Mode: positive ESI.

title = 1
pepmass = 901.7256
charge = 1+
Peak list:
• 67.055/0.09 C5H7+
• 69.071/0.04 C5H9+
• 79.055/0.04 C6H7+
• 81.071/0.12 C6H9+
• 83.086/0.04 C6H11+
• 91.055/0.02 C7H7+
• 93.071/0.06 C7H9+
• 95.086/0.11 C7H11+
• 107.086/0.04 C8H11+
• 109.102/0.05 C8H13+
• 121.102/0.05 C9H13+
• 123.117/0.02 C9H15+
• 135.118/0.02 C10H15+
• 599.507/0.04
• 601.524/0.03 C39H69O4+
• 619.471/0.02 C39H64NaO4+
• 621.484/0.05
• 901.727/1.00 C57H98NaO6+ precursor
Assignment: Ion formula probably C57H98NaO6+. Retention 958 s.

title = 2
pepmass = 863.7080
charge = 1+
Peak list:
• 67.055/0.07 C5H7+
• 69.071/0.04 C5H9+
• 79.055/0.04 C6H7+
• 81.071/0.20 C6H9+
• 83.086/0.06 C6H11+
• 88.113/0.09
• 91.929/0.14
• 93.071/0.05 C7H9+
• 95.086/0.22 C7H11+
• 102.128/0.10
• 107.086/0.05 C8H11+
• 315.007/0.04
• 332.030/0.04
• 724.135/0.04
• 863.711/1.00 C54H96NaO6+ precursor
Assignment: Ion formula probably C54H96NaO6+. Retention 960 s.

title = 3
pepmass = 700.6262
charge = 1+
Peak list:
• 55.019/0.58 C3H3O+
• 57.071/0.02
• 71.086/0.02
• 73.029/0.14 C3H5O2+
• 89.006/0.56 C3H5OS+
• 91.930/0.02
• 115.022/0.31 C5H7OS+
• 143.017/1.00 C6H7O2S+
• 161.027/0.09
• 413.310/0.38
• 414.314/0.09
• 683.602/0.07 C42H83O4S+ (loss of NH3)
Assignment: Ion formula probably C42H86NO4S+. Retention 962 s.
Ranked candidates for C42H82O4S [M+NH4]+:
- 0.20 CC(C)CCCCCCCCCCCCCCCOC(=O)CCSCCC(=O)OCCCCCCCCCCCCCCCC(C)C
- 0.11 octadecyl 3-(3-octadecoxy-3-oxopropyl)sulfanylpropanoate, CCCCCCCCCCCCCCCCCCOC(=O)CCSCCC(=O)OCCCCCCCCCCCCCCCCCC
- 0.07 CCCCCCCCC(CCCCCCCC)COC(=O)CCSCCC(=O)OCC(CCCCCCCC)CCCCCCCC
- 0.62 not listed

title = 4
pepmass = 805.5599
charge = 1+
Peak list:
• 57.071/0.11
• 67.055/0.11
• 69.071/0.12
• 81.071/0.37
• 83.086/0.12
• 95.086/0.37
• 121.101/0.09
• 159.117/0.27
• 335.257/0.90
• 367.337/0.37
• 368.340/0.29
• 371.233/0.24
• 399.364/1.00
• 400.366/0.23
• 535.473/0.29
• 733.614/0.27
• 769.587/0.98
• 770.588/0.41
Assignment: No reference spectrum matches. Formula: undetermined. Losses from the precursor: HCl to 769.587. Fragments with one fitting formula: 159.117 C12H15+, 121.101 C9H13+, 95.086 C7H11+, 83.086 C6H11+, 81.071 C6H9+, 69.071 C5H9+, 67.055 C5H7+, 57.071 C4H9+. Retention 964 s.

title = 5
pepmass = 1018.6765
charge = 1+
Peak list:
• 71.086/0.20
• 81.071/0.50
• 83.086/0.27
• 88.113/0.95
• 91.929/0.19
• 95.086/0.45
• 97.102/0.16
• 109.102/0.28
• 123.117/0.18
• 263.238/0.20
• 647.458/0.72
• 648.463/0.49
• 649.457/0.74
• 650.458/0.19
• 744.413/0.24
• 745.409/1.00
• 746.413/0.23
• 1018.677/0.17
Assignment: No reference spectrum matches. Formula: undetermined. Fragments with one fitting formula: 123.117 C9H15+, 109.102 C8H13+, 97.102 C7H13+, 95.086 C7H11+, 88.113 C5H14N+, 83.086 C6H11+, 81.071 C6H9+, 71.086 C5H11+. Retention 965 s.

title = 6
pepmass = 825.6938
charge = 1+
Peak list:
• 59.061/0.05
• 67.055/0.08 C5H7+
• 69.071/0.10 C5H9+
• 71.086/0.08 C5H11+
• 81.071/0.10 C6H9+
• 83.086/0.08 C6H11+
• 85.102/0.04 C6H13+
• 91.928/0.10
• 91.934/0.08
• 95.086/0.15 C7H11+
• 97.101/0.05 C7H13+
• 109.102/0.04 C8H13+
• 121.102/0.04 C9H13+
• 123.117/0.04 C9H15+
• 135.118/0.03 C10H15+
• 149.133/0.03 C11H17+
• 521.458/0.03
• 825.696/1.00 C51H94NaO6+ precursor
Assignment: Ion formula probably C51H94NaO6+. Retention 966 s.

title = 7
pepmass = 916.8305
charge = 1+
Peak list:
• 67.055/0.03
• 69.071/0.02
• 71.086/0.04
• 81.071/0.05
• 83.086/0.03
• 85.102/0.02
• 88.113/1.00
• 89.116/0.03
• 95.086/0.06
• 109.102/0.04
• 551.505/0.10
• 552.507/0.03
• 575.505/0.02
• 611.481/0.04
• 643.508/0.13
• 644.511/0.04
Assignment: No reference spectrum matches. Formula: undetermined. Fragments with one fitting formula: 95.086 C7H11+, 88.113 C5H14N+, 81.071 C6H9+. Retention 969 s.

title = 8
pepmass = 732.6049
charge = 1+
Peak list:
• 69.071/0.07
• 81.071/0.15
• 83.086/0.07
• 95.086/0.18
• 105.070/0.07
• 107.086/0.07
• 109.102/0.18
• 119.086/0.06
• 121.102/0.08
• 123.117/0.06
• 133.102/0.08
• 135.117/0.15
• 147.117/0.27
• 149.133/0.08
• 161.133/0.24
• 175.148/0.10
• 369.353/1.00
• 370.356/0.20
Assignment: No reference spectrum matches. Formula: undetermined. Fragments with one fitting formula: 161.133 C12H17+, 149.133 C11H17+, 147.117 C11H15+, 135.117 C10H15+, 133.102 C10H13+, 123.117 C9H15+, 121.102 C9H13+, 119.086 C9H11+, 109.102 C8H13+, 107.086 C8H11+, 105.070 C8H9+, 95.086 C7H11+, 83.086 C6H11+, 81.071 C6H9+, 69.071 C5H9+. Retention 969 s.

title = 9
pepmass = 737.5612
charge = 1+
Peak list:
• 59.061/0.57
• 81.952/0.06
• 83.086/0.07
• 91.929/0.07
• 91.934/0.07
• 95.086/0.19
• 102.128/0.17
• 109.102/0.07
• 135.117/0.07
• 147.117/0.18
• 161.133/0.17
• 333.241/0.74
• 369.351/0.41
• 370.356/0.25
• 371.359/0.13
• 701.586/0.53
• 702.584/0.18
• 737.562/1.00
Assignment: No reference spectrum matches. Formula: undetermined. Losses from the precursor: HCl to 701.586. Fragments with one fitting formula: 161.133 C12H17+, 147.117 C11H15+, 135.117 C10H15+, 109.102 C8H13+, 102.128 C6H16N+, 95.086 C7H11+, 83.086 C6H11+, 59.061 C2H7N2+. Retention 970 s.

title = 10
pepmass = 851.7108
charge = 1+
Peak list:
• 67.055/0.10 C5H7+
• 69.071/0.07 C5H9+
• 71.086/0.04 C5H11+
• 79.055/0.02 C6H7+
• 81.071/0.13 C6H9+
• 83.086/0.06 C6H11+
• 85.102/0.02 C6H13+
• 91.930/0.08
• 93.071/0.04 C7H9+
• 95.086/0.10 C7H11+
• 97.102/0.05 C7H13+
• 109.102/0.06 C8H13+
• 121.102/0.04 C9H13+
• 123.118/0.04 C9H15+
• 135.118/0.03 C10H15+
• 549.492/0.04 C35H65O4+
• 571.465/0.02
• 851.712/1.00 C53H96NaO6+ precursor
Assignment: Ion formula probably C53H96NaO6+. Retention 971 s.

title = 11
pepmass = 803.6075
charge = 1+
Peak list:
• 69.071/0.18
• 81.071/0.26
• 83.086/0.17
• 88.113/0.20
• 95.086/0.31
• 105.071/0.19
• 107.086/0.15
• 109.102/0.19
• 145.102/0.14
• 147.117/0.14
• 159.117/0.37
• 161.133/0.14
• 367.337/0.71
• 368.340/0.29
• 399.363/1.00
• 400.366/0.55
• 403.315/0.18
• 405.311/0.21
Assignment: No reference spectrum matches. Formula: undetermined. Fragments with one fitting formula: 161.133 C12H17+, 159.117 C12H15+, 147.117 C11H15+, 145.102 C11H13+, 109.102 C8H13+, 107.086 C8H11+, 105.071 C8H9+, 95.086 C7H11+, 88.113 C5H14N+, 83.086 C6H11+, 81.071 C6H9+, 69.071 C5H9+. Retention 972 s.

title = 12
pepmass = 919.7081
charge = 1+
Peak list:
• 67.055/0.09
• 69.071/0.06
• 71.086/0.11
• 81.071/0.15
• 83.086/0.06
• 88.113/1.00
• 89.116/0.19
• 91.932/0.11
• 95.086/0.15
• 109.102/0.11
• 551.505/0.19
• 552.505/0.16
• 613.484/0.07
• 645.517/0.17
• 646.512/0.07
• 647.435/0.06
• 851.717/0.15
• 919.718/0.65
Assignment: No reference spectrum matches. Formula: undetermined. Fragments with one fitting formula: 109.102 C8H13+, 95.086 C7H11+, 88.113 C5H14N+, 83.086 C6H11+, 81.071 C6H9+, 71.086 C5H11+, 69.071 C5H9+, 67.055 C5H7+. Retention 973 s.

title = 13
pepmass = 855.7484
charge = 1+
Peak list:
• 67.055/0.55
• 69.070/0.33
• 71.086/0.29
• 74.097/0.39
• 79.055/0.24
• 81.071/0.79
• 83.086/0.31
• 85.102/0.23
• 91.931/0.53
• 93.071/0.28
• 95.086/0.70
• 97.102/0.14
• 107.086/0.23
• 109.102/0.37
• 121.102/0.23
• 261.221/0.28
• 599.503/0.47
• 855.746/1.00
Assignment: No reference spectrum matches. Formula: undetermined. Fragments with one fitting formula: 121.102 C9H13+, 109.102 C8H13+, 107.086 C8H11+, 97.102 C7H13+, 95.086 C7H11+, 93.071 C7H9+, 85.102 C6H13+, 83.086 C6H11+, 81.071 C6H9+, 79.055 C6H7+, 74.097 C4H12N+, 71.086 C5H11+, 69.070 C5H9+, 67.055 C5H7+. Retention 973 s.

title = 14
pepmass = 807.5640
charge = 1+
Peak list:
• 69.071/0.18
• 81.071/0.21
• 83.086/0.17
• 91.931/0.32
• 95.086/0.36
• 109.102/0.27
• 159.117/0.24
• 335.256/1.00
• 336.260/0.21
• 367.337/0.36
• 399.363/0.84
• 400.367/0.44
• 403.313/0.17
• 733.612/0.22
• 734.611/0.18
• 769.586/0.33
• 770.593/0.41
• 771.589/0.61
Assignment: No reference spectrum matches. Formula: undetermined. Losses from the precursor: HCl to 771.589. Fragments with one fitting formula: 159.117 C12H15+, 109.102 C8H13+, 95.086 C7H11+, 83.086 C6H11+, 81.071 C6H9+, 69.071 C5H9+. Retention 973 s.

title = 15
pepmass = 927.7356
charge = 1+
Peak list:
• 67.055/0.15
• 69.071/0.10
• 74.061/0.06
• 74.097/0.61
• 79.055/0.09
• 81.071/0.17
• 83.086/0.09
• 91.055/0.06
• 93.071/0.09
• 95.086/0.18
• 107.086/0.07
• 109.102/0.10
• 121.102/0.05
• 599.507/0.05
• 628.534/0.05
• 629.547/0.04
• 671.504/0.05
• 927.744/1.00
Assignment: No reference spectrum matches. Formula: undetermined. Fragments with one fitting formula: 121.102 C9H13+, 109.102 C8H13+, 107.086 C8H11+, 95.086 C7H11+, 93.071 C7H9+, 91.055 C7H7+, 83.086 C6H11+, 81.071 C6H9+, 79.055 C6H7+, 74.097 C4H12N+, 74.061 C3H8NO+, 69.071 C5H9+, 67.055 C5H7+. Retention 974 s.

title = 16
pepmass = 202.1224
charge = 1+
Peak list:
• 91.930/0.01
• 145.089/0.01
• 173.084/0.02
• 174.092/0.44 C11H12NO+ (loss of C2H4)
• 175.095/0.03
• 202.123/1.00 C13H16NO+ precursor
Assignment: [M+H]+ of C13H15NO; best candidate, uncertain: 6-ethoxy-2,4-dimethylquinoline, CCOc1ccc2nc(C)cc(C)c2c1. Retention 974 s.
Ranked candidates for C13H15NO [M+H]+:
- 0.67 6-ethoxy-2,4-dimethylquinoline, CCOc1ccc2nc(C)cc(C)c2c1
- 0.33 not listed

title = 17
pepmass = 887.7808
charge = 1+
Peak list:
• 67.055/0.55 C5H7+
• 69.071/0.37 C5H9+
• 81.071/1.00 C6H9+
• 83.086/0.37 C6H11+
• 93.071/0.27 C7H9+
• 95.086/0.80 C7H11+
• 97.102/0.23 C7H13+
• 102.129/0.81 C6H16N+
• 109.102/0.39 C8H13+
• 121.102/0.21 C9H13+
• 135.117/0.22 C10H15+
• 587.509/0.29 C38H67O4+
• 589.521/0.91
• 590.524/0.62
• 599.508/0.32 C39H67O4+
• 600.508/0.18
• 601.523/0.32 C39H69O4+
• 602.524/0.18
Assignment: Ion formula probably C55H103N2O6+. Another ion of the same compound would help confirm this. Retention 977 s.

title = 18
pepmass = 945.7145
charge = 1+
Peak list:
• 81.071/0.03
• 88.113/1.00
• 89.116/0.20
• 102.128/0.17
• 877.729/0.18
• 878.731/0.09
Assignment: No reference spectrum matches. Formula: undetermined. Fragments with one fitting formula: 102.128 C6H16N+, 88.113 C5H14N+. Retention 977 s.

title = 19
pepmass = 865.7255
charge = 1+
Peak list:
• 67.055/0.09 C5H7+
• 69.071/0.08 C5H9+
• 71.086/0.05 C5H11+
• 81.071/0.12 C6H9+
• 83.086/0.08 C6H11+
• 85.102/0.03 C6H13+
• 88.113/0.06
• 93.071/0.03 C7H9+
• 95.086/0.13 C7H11+
• 97.102/0.06 C7H13+
• 102.128/0.06
• 109.102/0.07 C8H13+
• 121.102/0.03 C9H13+
• 135.117/0.02 C10H15+
• 563.508/0.03 C36H67O4+
• 575.503/0.02
• 585.487/0.02 C36H66NaO4+
• 865.728/1.00 C54H98NaO6+ precursor
Assignment: C54H98NaO6+; most likely C54H98O6 as [M+Na]+. No structure assigned. Retention 979 s.

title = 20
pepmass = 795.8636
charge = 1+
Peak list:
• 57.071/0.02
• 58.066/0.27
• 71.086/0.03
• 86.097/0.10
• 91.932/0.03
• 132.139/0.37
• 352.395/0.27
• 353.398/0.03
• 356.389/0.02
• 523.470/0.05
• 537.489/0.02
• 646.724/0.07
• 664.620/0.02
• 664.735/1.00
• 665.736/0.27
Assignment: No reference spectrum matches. Formula: undetermined. Fragments with one fitting formula: 132.139 C7H18NO+, 86.097 C5H12N+, 58.066 C3H8N+. Retention 979 s.

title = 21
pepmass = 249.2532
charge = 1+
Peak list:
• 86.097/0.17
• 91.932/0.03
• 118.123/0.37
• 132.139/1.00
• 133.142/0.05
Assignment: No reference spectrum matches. Formula: undetermined. Fragments with one fitting formula: 132.139 C7H18NO+, 118.123 C6H16NO+. Retention 979 s.

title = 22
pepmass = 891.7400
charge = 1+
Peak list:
• 67.055/0.10 C5H7+
• 69.071/0.07 C5H9+
• 79.055/0.02 C6H7+
• 81.071/0.13 C6H9+
• 83.086/0.06 C6H11+
• 88.113/0.07
• 91.929/0.03
• 93.070/0.05 C7H9+
• 95.086/0.10 C7H11+
• 97.102/0.02 C7H13+
• 99.084/0.04
• 102.129/0.07
• 109.102/0.06 C8H13+
• 121.102/0.03 C9H13+
• 589.524/0.02 C38H69O4+
• 609.486/0.02 C38H66NaO4+
• 611.503/0.04
• 891.744/1.00 C56H100NaO6+ precursor
Assignment: Ion formula probably C56H100NaO6+. Retention 980 s.

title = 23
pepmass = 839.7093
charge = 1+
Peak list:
• 59.061/0.15
• 67.055/0.06 C5H7+
• 69.071/0.07 C5H9+
• 71.086/0.04 C5H11+
• 81.071/0.13 C6H9+
• 85.102/0.05 C6H13+
• 88.113/0.04
• 91.930/0.14
• 93.070/0.04 C7H9+
• 95.086/0.12 C7H11+
• 109.102/0.03 C8H13+
• 167.923/0.03
• 184.073/0.04
• 839.712/1.00 C52H96NaO6+ precursor
Assignment: Ion formula probably C52H96NaO6+. This scan alone may not settle the call. Retention 980 s.

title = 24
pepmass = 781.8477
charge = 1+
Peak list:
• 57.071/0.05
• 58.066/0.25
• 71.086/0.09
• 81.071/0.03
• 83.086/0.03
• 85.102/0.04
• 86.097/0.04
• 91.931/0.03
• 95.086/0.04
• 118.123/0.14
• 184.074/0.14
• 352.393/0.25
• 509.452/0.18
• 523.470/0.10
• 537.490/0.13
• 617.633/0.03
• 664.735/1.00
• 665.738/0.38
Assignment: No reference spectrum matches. Formula: undetermined. Fragments with one fitting formula: 118.123 C6H16NO+, 71.086 C5H11+, 58.066 C3H8N+, 57.071 C4H9+. Retention 981 s.

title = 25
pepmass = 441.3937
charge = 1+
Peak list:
• 50.042/0.04
• 55.055/0.07 C4H7+
• 57.071/0.37 C4H9+
• 59.061/1.00
• 71.086/0.62 C5H11+
• 83.050/0.07 C5H7O+
• 85.102/0.36 C6H13+
• 88.113/0.25
• 90.926/0.04
• 91.932/0.14
• 101.061/0.52 C5H9O2+
• 111.045/0.50 C6H7O2+
• 129.055/0.64 C6H9O3+
• 130.038/0.04
• 147.065/0.40 C6H11O4+
• 241.181/0.07 C14H25O3+
Assignment: C27H53O4+; most likely C27H52O4 as [M+H]+. No structure assigned. Retention 983 s.
Ranked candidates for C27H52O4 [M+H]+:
- 0.14 CCCCCCCCCCCCCOC(=O)CCCCC(=O)OCCCCCCCC (in silico)
- 0.86 not listed

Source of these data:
Organism: Homo sapiens
Acquired on: Q-Exactive
Preparation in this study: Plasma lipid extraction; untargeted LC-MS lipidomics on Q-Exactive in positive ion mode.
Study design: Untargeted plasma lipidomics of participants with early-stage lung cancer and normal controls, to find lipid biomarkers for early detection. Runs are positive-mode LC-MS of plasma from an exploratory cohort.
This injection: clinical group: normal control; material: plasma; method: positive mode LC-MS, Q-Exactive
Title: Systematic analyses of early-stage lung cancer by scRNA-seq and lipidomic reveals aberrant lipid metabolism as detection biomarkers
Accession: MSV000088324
